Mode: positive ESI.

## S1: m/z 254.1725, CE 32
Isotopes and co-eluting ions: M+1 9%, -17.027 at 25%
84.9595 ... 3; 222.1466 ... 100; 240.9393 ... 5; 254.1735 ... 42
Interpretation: Best ion formula, uncertain: C12H25NNaO3+. A better scan would help confirm this. Confidence 0.82. Eluted at 603 s.
Fragment ions: 254.1735: C12H25NNaO3+ (precursor); 222.1466: C11H21NNaO2+ (CH4O lost)

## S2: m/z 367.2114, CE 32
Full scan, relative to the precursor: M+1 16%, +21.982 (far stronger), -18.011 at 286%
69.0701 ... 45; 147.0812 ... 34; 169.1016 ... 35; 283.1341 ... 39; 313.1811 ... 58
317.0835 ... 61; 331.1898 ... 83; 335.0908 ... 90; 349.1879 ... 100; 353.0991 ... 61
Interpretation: C20H31O6+; most likely C20H30O6 as [M+H]+. No structure assigned. Confidence 0.81. Eluted at 604 s.
Fragment ions: 331.1898: C20H27O4+ (2 H2O lost); 313.1811: C20H25O3+ (3 H2O lost); 283.1341: C18H19O3+ (C2H12O3 lost); 169.1016: C13H13+ (C7H18O6 lost); 147.0812: C10H11O+; 69.0701: C5H9+

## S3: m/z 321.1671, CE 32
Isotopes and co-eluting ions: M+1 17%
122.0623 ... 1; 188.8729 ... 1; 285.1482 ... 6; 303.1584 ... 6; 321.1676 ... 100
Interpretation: Best ion formula, uncertain: C16H26NaO5+. Eluted at 604 s.

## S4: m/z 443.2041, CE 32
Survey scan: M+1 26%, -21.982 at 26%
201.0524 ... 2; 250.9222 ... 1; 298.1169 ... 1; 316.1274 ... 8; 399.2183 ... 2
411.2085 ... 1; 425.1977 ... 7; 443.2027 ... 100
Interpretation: Best ion formula, uncertain: C23H32NaO7+. A better scan would help confirm this. Confidence 0.75. Eluted at 605 s.
Fragment ions: 443.2027: C23H32NaO7+ (precursor); 316.1274: C16H21NaO5+•; 298.1169: C16H19NaO4+•; 201.0524: C10H10NaO3+
Ranked candidates for C23H32O7 [M+Na]+: O=C(O)C1(CCCCCc2cc(O)c(CCCCC3(C(=O)O)CC3)c(O)c2O)CC1, p=0.06; O=C(O)C1(CCCCCc2c(O)cc(CCCCC3(C(=O)O)CC3)c(O)c2O)CC1, p=0.06; O=C(O)C1(CCCCCc2c(O)c(O)cc(CCCCC3(C(=O)O)CC3)c2O)CC1, p=0.06; O=C(O)C1(CCCCCc2c(O)c(O)cc(O)c2CCCCC2(C(=O)O)CC2)CC1, p=0.06; O=C(O)C1(CCCCCc2c(CCCCC3(C(=O)O)CC3)cc(O)c(O)c2O)CC1, p=0.05; other, p=0.71

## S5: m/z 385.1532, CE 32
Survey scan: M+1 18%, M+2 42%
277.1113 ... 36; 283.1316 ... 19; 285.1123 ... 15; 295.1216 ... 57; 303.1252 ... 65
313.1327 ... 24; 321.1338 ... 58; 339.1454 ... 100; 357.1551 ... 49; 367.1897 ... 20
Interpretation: No confident match or formula. Eluted at 605 s.

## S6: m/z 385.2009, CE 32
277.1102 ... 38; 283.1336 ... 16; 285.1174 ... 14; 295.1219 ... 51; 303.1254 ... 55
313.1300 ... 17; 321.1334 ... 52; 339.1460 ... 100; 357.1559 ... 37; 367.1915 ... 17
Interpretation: The ion is C23H29O5+. A better scan would help confirm this. The spectrum may be mixed. Eluted at 605 s.

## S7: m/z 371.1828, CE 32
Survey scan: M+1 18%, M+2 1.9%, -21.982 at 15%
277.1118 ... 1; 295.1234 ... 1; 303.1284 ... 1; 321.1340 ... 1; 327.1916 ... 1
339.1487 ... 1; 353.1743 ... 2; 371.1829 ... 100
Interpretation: The ion is C20H28NaO5+. A better scan would help confirm this. Eluted at 606 s.

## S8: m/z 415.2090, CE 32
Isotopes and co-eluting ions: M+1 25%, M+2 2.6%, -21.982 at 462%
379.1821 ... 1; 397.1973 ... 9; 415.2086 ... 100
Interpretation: Best ion formula, uncertain: C22H32NaO6+. Eluted at 606 s.

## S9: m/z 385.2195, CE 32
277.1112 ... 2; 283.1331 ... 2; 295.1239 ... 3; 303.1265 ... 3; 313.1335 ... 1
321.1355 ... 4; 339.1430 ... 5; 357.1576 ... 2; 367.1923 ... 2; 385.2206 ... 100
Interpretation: No annotation. The spectrum may be mixed. Eluted at 606 s.

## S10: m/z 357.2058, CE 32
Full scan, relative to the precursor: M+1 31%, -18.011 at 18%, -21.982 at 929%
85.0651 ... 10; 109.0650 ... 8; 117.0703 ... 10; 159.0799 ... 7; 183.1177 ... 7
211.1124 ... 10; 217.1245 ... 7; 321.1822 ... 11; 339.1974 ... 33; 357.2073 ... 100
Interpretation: Best ion formula, uncertain: C22H29O4+. Confidence 0.86. Eluted at 606 s.
Fragment ions: 357.2073: C22H29O4+ (precursor); 211.1124: C15H15O+ (C7H14O3 lost); 183.1177: C14H15+ (C8H14O4 lost); 159.0799: C11H11O+ (C11H18O3 lost); 117.0703: C9H9+; 109.0650: C7H9O+; 85.0651: C5H9O+

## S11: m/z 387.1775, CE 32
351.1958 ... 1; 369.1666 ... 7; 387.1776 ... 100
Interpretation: Best ion formula, uncertain: C20H28NaO6+. A better scan would help confirm this. Confidence 0.80. The spectrum may be mixed. Eluted at 606 s.
Fragment ions: 387.1776: C20H28NaO6+ (precursor); 369.1666: C20H26NaO5+ (H2O lost)

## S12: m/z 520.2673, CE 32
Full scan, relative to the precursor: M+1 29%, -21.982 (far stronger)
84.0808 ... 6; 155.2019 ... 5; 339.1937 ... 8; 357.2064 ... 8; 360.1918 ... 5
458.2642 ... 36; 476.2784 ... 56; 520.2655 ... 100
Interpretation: C29H39NNaO6+; most likely C29H39NO6 as [M+Na]+. No structure assigned. Confidence 0.85. Eluted at 606 s.
Fragment ions: 520.2655: C29H39NNaO6+ (precursor); 476.2784: C28H39NNaO4+ (CO2 lost); 357.2064: C22H29O4+ (C7H10NNaO2 lost); 339.1937: C20H28NaO3+ (C9H11NO3 lost); 84.0808: C5H10N+

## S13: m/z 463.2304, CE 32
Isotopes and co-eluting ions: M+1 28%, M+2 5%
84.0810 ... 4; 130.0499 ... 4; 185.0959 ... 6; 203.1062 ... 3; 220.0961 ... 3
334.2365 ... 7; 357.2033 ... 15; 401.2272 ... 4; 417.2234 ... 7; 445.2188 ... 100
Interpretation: C23H36NaO8+; most likely C23H36O8 as [M+Na]+. No structure assigned. Confidence 0.76. Eluted at 608 s.
Fragment ions: 445.2188: C23H34NaO7+ (H2O lost); 357.2033: C20H30NaO4+ (C3H6O4 lost); 185.0959: C13H13O+

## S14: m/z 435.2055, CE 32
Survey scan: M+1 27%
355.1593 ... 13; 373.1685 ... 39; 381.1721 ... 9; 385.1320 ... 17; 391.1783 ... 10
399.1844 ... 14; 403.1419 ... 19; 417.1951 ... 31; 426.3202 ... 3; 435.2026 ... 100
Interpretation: Losses from the precursor: H2O to 417.1951, 2 H2O to 399.1844. Eluted at 608 s.

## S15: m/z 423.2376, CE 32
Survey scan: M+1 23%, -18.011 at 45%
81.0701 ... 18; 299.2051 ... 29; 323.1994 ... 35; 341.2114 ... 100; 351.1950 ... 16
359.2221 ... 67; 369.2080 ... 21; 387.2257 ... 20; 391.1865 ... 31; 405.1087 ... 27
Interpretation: C23H35O7+; most likely C23H34O7 as [M+H]+. No structure assigned. Confidence 0.76. Eluted at 608 s.
Fragment ions: 359.2221: C22H31O4+ (CH2O2 + H2O lost); 351.1950: C23H27O3+ (H8O4 lost); 341.2114: C22H29O3+ (CH6O4 lost); 81.0701: C6H9+

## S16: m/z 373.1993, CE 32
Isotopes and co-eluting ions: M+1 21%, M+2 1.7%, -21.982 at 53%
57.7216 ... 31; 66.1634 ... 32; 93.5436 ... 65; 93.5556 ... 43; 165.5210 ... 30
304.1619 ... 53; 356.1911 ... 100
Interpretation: The ion is C20H30NaO5+. A better scan would help confirm this. Much of the strong signal is not assigned to this ion. Eluted at 608 s.

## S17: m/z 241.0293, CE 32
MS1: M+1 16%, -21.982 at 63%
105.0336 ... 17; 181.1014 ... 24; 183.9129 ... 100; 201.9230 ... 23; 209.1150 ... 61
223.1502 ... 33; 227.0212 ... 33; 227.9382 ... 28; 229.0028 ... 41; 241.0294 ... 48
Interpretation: The ion is C12H10NaO2S+. This ion alone may not settle the call. Much of the strong signal is not assigned to this ion. Eluted at 608 s.

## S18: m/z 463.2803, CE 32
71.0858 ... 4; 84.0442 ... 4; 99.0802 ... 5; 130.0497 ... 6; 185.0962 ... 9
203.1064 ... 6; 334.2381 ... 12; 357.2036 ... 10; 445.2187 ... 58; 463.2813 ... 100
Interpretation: Best ion formula, uncertain: C25H39N2O6+. This ion alone may not settle the call. The spectrum may be mixed. Eluted at 609 s.

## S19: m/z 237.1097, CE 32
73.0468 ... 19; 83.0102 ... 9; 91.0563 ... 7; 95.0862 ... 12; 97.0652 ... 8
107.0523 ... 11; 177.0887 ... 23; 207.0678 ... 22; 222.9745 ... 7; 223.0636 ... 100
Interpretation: Likely siloxane background ion. Confidence 0.95. The spectrum may be mixed. Eluted at 609 s.

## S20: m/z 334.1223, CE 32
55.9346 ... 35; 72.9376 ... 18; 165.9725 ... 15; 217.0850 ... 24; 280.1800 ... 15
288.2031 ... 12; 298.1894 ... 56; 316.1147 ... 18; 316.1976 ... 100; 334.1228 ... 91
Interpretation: No annotation. The spectrum may be mixed. Eluted at 610 s.

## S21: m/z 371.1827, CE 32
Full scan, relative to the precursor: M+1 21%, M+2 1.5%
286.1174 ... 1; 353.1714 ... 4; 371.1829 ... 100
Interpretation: C20H28NaO5+; most likely C20H28O5 as [M+Na]+. No structure assigned. Confidence 0.85. Eluted at 610 s.
Fragment ions: 371.1829: C20H28NaO5+ (precursor); 353.1714: C20H26NaO4+ (H2O lost); 286.1174: C15H19NaO4+•
Ranked candidates for C20H28O5 [M+Na]+: Isocohumulone, CC(C)=CCC(=O)C1(O)C(O)=C(C(=O)C(C)C)C(=O)C1CC=C(C)C, p=0.10; other, p=0.90

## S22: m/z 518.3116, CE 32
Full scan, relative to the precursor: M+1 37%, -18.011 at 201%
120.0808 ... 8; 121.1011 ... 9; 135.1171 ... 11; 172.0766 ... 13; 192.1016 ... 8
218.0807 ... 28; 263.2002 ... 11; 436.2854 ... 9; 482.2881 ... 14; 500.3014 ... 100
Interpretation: C29H44NO7+; most likely C29H43NO7 as [M+H]+. No structure assigned. Confidence 0.85. Eluted at 611 s.
Fragment ions: 500.3014: C29H42NO6+ (H2O lost); 436.2854: C28H38NO3+ (CH6O4 lost); 263.2002: C17H27O2+; 218.0807: C12H12NO3+; 192.1016: C11H14NO2+; 172.0766: C11H10NO+; 135.1171: C10H15+; 121.1011: C9H13+; 120.0808: C8H10N+

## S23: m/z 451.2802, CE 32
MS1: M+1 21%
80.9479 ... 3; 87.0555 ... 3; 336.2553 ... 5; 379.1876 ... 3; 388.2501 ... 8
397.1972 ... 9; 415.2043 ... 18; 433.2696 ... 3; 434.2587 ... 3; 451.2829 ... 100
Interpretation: Best ion formula, uncertain: C24H39N2O6+. Eluted at 611 s.

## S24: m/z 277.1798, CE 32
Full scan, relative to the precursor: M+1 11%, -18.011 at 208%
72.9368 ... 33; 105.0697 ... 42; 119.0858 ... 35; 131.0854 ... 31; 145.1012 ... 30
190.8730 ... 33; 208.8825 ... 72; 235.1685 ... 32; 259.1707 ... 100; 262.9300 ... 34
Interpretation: Best ion formula, uncertain: C17H25O3+. Confidence 0.63. Eluted at 612 s.
Fragment ions: 235.1685: C15H23O2+ (C2H2O lost); 145.1012: C11H13+ (C6H12O3 lost); 131.0854: C10H11+ (C7H14O3 lost); 119.0858: C9H11+ (C8H14O3 lost); 105.0697: C8H9+ (C9H16O3 lost)

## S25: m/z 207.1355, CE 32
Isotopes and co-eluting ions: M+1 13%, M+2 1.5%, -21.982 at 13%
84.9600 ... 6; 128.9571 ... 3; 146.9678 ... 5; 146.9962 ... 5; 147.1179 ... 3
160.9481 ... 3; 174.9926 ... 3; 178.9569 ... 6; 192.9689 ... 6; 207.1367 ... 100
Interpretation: Best ion formula, uncertain: C11H20NaO2+. This ion alone may not settle the call. Eluted at 613 s.

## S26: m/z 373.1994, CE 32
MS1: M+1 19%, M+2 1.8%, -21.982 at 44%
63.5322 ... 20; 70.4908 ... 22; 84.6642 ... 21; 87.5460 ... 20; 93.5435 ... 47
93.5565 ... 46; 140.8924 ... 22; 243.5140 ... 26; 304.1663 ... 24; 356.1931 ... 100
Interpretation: The ion is C20H30NaO5+. A better scan would help confirm this. Much of the strong signal is not assigned to this ion. Eluted at 613 s.

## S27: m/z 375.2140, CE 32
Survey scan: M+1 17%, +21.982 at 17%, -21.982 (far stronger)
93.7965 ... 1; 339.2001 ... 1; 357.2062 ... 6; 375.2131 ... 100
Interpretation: The ion is C20H32NaO5+. A better scan would help confirm this. Eluted at 613 s.

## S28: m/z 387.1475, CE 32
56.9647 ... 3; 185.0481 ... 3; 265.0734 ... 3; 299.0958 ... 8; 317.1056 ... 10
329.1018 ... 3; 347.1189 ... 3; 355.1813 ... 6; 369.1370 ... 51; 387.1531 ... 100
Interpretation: Tentative formulas, best first: C18H27O7S+ (score 0.29, explains 63%). Losses from the precursor: H2O to 369.1370. The spectrum may be mixed. Eluted at 613 s.

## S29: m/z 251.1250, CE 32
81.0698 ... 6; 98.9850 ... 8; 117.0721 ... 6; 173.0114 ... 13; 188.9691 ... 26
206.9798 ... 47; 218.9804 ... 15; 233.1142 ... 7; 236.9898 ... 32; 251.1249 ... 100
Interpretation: Small ions: 81.0698 C6H9+. The spectrum may be mixed. Eluted at 614 s.

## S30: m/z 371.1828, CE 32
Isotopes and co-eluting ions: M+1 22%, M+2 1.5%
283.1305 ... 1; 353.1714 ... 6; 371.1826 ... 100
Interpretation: Best ion formula, uncertain: C20H28NaO5+. Confidence 0.66. Eluted at 614 s.
Fragment ions: 371.1826: C20H28NaO5+ (precursor); 353.1714: C20H26NaO4+ (H2O lost); 283.1305: C16H20NaO3+ (C4H8O2 lost)
Ranked candidates for C20H28O5 [M+Na]+: Isocohumulone, CC(C)=CCC(=O)C1(O)C(O)=C(C(=O)C(C)C)C(=O)C1CC=C(C)C, p=0.10; Elisapterosin A, CC1CC2C3C(C)(C)OC4(O)C(=O)C5(O)C(C)CCC1C25C(=O)C34C, p=0.04; other, p=0.86

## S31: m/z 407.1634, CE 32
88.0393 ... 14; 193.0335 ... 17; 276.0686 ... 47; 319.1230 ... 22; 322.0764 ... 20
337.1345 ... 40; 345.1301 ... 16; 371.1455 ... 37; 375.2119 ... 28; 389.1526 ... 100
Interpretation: Tentative formulas, best first: C14H28N2NaO10+ (score 0.24, explains 57%). Losses from the precursor: H2O to 389.1526. Small ions: 88.0393 C3H6NO2+. The spectrum may be mixed. Eluted at 616 s.

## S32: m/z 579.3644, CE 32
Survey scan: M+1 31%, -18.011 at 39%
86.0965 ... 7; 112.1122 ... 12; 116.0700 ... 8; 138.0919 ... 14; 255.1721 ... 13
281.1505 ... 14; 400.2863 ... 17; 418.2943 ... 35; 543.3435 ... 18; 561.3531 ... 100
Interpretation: Losses from the precursor: H2O to 561.3531, 2 H2O to 543.3435. Small ions: 138.0919 C8H12NO+, 112.1122 C7H14N+, 86.0965 C5H12N+. Eluted at 616 s.

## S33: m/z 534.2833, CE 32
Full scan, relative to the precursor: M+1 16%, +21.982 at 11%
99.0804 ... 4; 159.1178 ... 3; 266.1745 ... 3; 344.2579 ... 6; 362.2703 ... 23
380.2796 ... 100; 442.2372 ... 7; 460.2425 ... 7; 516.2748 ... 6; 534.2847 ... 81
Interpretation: Best ion formula, uncertain: C27H45KNO7+. This ion alone may not settle the call. Confidence 0.65. Eluted at 617 s.
Fragment ions: 534.2847: C27H45KNO7+ (precursor); 442.2372: C24H37KNO4+ (C3H8O3 lost); 380.2796: C22H38NO4+ (C5H7KO3 lost); 362.2703: C22H36NO3+ (C5H9KO4 lost); 344.2579: C22H34NO2+ (C5H11KO5 lost)

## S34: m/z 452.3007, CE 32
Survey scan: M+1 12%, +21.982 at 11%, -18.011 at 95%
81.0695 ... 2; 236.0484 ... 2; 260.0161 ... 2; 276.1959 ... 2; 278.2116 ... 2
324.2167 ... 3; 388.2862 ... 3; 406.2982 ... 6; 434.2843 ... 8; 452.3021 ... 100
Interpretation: The ion is C25H42NO6+. A better scan would help confirm this. Eluted at 617 s.

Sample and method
Source: Homo sapiens
MS platform: Thermo Q Exactive HF-X Orbitrap
Birth outcome: Not-live birth
Clinical group: normal semen quality
Material: seminal plasma
This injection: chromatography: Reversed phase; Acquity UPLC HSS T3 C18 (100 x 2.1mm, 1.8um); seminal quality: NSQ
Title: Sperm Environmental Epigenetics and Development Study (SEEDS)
